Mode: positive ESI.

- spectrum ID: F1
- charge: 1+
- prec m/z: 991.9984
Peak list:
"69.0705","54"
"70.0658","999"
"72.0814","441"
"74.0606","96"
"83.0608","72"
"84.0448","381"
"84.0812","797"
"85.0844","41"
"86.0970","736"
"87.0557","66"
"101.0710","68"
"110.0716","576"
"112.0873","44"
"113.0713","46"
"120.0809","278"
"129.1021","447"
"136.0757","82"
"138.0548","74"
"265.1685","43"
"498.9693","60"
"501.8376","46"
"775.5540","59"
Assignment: Fragments with one fitting formula: 120.0809 C8H10N+, 110.0716 C5H8N3+, 86.0970 C5H12N+, 84.0812 C5H10N+, 84.0448 C4H6NO+, 74.0606 C3H8NO+, 72.0814 C4H10N+, 70.0658 C4H8N+. Observed at 6.3 min.

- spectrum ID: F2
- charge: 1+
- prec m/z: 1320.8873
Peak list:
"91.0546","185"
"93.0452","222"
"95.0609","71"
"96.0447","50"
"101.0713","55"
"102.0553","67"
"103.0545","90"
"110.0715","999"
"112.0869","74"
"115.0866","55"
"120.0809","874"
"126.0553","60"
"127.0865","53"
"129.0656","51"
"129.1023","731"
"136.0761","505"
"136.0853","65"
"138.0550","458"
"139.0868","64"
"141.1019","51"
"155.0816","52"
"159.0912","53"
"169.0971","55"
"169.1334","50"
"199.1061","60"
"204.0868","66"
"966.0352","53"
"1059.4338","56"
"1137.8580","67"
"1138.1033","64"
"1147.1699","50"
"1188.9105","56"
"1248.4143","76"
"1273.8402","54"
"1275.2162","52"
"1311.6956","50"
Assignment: Fragments with one fitting formula: 136.0761 C8H10NO+, 120.0809 C8H10N+, 112.0869 C5H10N3+, 110.0715 C5H8N3+, 103.0545 C8H7+, 95.0609 C5H7N2+, 93.0452 C5H5N2+, 91.0546 C7H7+. Observed at 6.2 min.

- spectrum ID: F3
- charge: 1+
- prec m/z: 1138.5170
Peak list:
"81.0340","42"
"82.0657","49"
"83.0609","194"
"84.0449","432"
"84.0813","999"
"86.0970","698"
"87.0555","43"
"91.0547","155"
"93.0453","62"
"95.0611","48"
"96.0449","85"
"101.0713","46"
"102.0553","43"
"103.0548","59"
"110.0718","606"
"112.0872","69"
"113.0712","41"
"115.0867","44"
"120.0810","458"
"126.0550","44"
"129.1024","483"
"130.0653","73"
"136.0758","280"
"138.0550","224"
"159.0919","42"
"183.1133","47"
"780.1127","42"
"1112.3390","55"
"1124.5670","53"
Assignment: Fragments with one fitting formula: 120.0810 C8H10N+, 110.0718 C5H8N3+, 96.0449 C5H6NO+, 91.0547 C7H7+, 86.0970 C5H12N+, 84.0813 C5H10N+, 84.0449 C4H6NO+, 83.0609 C4H7N2+. Observed at 6.2 min.

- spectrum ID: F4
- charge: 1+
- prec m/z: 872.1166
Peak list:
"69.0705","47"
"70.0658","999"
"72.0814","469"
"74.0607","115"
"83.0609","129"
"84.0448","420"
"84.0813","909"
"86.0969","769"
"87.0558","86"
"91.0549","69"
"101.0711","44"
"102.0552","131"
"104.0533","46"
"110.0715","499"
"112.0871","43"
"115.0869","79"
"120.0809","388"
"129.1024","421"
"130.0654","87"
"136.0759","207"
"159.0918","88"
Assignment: Fragments with one fitting formula: 120.0809 C8H10N+, 110.0715 C5H8N3+, 102.0552 C4H8NO2+, 86.0969 C5H12N+, 84.0813 C5H10N+, 84.0448 C4H6NO+, 72.0814 C4H10N+, 70.0658 C4H8N+. Observed at 6.1 min.

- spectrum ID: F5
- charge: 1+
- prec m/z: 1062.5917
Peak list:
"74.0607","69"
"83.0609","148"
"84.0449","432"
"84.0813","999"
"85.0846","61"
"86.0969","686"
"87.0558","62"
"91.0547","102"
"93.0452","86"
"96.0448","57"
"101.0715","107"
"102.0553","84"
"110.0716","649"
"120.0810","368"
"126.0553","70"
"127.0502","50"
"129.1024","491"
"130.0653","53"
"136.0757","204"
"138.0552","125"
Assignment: Fragments with one fitting formula: 120.0810 C8H10N+, 110.0716 C5H8N3+, 101.0715 C4H9N2O+, 91.0547 C7H7+, 86.0969 C5H12N+, 84.0813 C5H10N+, 84.0449 C4H6NO+, 83.0609 C4H7N2+. Observed at 6.1 min.

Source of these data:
MS platform: Q Exactive
Sample metadata: method: C8 column, positive mode, Q Exactive; run type: pooled QC
Project: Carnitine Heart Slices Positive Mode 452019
